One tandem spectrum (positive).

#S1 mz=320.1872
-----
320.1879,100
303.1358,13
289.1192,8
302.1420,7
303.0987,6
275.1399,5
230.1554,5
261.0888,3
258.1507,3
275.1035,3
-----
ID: Tentative composition C18H26NO4+. This scan alone may not settle the call. RT 3.2 min.

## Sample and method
Listed for the study as a whole: Synechococcus, environmental samples
Acquired on: Q Exactive
Method: Pos mode, MS2
Data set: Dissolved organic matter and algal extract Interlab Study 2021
